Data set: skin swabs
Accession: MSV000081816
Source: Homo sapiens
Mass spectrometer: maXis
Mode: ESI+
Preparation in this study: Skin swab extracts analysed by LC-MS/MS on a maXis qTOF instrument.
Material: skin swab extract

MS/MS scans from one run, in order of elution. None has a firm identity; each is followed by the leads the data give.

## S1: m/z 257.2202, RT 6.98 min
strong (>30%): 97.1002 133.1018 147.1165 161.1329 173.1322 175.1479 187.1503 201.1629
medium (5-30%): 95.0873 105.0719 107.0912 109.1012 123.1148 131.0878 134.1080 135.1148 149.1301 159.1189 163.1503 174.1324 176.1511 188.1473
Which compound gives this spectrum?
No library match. No formula scored well. Small ions: 97.1002 C7H13+.

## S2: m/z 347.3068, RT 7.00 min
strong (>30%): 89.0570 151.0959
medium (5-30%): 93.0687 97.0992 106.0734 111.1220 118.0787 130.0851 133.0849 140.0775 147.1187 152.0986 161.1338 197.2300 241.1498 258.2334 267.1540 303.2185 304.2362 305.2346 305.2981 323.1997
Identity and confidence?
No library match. No formula scored well. Small ions: 97.0992 C7H13+.

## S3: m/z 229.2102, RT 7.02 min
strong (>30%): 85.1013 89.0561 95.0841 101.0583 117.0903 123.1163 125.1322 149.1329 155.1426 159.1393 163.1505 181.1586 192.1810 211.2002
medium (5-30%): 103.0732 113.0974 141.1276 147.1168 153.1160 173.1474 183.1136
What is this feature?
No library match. No formula scored well. Precursor loses H2O to 211.2002, C4H8 to 173.1474.

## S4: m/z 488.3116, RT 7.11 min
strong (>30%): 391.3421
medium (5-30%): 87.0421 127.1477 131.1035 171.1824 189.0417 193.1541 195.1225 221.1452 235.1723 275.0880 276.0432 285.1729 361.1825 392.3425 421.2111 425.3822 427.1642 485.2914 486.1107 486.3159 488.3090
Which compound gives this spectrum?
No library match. No formula scored well. Small ions: 127.1477 C9H19+, 87.0421 C4H7O2+.

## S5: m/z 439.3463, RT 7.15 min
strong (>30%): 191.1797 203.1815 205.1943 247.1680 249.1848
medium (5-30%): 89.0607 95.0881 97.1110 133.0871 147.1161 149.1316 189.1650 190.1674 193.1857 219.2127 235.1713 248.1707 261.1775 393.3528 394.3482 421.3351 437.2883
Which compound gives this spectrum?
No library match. No formula scored well. Precursor loses H2O to 421.3351. Small ions: 89.0607 C4H9O2+.

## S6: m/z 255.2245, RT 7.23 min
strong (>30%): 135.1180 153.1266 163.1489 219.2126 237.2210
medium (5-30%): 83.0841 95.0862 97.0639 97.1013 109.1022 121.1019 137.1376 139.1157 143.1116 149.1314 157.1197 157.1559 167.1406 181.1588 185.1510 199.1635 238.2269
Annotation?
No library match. No formula scored well. Precursor loses C4H8 to 199.1635.

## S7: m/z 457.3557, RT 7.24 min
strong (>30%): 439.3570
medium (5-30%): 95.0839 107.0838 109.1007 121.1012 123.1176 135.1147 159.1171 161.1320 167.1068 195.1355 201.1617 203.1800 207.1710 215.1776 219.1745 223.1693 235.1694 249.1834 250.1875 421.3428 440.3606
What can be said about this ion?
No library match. No formula scored well. Small ions: 159.1171 C12H15+, 123.1176 C9H15+.

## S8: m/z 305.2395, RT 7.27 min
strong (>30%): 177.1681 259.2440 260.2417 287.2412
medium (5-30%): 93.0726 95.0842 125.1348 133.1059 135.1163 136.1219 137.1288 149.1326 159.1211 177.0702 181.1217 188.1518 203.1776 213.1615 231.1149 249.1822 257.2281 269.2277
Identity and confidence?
Ion formula probably C20H31O2+. What was isolated is the M+2 isotope of that ion.

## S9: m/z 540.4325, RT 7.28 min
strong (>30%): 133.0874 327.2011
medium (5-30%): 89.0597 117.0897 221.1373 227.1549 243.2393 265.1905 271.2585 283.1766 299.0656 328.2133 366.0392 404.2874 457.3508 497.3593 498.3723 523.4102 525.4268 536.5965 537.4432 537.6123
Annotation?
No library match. No formula scored well. Precursor loses NH3 to 523.4102. Small ions: 89.0597 C4H9O2+.

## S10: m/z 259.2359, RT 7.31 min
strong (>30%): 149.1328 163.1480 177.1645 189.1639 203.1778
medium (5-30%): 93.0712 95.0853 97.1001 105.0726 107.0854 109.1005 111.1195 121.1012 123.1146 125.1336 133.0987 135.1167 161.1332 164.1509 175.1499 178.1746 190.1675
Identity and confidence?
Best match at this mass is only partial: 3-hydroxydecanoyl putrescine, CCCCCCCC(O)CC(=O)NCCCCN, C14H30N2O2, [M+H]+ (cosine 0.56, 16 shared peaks). No formula scored well. Small ions: 97.1001 C7H13+.

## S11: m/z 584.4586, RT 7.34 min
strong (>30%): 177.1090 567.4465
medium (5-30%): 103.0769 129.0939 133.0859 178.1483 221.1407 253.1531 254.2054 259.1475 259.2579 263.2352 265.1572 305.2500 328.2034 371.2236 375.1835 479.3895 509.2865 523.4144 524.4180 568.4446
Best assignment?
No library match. No formula scored well. Small ions: 103.0769 C5H11O2+.

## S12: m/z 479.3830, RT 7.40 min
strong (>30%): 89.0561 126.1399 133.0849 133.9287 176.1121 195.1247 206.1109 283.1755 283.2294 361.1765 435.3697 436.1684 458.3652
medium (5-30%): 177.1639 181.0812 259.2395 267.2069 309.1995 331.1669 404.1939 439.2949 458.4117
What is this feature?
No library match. No formula scored well.

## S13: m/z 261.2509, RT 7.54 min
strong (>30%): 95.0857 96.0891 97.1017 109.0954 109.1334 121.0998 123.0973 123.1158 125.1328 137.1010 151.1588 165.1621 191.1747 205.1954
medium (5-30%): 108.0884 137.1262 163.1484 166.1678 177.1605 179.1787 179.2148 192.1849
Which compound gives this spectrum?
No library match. No formula scored well.

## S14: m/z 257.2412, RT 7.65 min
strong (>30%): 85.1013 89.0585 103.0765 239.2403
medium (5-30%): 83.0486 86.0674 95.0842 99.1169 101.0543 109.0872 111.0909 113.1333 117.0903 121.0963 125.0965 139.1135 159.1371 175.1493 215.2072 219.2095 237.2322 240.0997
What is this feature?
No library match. No formula scored well.

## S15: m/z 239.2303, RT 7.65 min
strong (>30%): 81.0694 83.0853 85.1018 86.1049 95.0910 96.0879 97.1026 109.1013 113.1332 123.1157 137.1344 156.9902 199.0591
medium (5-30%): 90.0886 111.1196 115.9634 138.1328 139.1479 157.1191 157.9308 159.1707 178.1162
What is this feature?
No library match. No formula scored well.

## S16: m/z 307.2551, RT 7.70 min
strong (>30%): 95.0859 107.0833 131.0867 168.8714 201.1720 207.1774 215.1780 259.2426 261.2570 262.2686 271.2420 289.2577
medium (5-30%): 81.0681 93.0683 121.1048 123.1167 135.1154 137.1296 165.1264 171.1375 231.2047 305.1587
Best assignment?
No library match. No formula scored well. Small ions: 95.0859 C7H11+.

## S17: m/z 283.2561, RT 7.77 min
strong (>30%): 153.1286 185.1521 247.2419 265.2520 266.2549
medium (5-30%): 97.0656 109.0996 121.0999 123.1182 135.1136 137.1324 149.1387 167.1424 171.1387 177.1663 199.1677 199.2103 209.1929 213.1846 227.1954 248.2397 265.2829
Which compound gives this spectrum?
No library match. No formula scored well. Precursor loses C4H8 to 227.1954.

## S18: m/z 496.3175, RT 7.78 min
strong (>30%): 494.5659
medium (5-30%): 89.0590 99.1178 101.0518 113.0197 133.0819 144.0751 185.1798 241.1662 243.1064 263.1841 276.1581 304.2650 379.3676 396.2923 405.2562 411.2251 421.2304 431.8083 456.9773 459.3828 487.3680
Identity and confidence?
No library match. No formula scored well. Small ions: 99.1178 C7H15+, 89.0590 C4H9O2+.

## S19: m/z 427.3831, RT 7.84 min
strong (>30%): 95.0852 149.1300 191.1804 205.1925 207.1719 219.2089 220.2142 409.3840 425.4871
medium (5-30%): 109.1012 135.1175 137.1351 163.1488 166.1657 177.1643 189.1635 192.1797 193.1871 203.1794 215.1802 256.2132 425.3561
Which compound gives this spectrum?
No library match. No formula scored well. Small ions: 163.1488 C12H19+, 135.1175 C10H15+.

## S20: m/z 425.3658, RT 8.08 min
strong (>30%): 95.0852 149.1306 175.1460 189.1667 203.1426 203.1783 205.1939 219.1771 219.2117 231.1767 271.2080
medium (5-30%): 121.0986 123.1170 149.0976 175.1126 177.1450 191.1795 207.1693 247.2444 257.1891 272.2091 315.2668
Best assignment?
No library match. No formula scored well.

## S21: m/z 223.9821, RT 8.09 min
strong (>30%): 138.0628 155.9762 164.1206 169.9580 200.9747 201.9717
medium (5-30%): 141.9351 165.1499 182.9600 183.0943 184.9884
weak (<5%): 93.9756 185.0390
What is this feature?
Likely inorganic or metal-containing ion. A better scan would help confirm this.

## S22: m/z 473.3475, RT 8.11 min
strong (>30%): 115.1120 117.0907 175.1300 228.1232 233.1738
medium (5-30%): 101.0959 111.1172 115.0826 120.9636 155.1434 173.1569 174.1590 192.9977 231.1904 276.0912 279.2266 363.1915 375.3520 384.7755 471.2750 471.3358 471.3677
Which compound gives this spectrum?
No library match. No formula scored well. Small ions: 174.1590 C8H20N3O+, 111.1172 C8H15+.
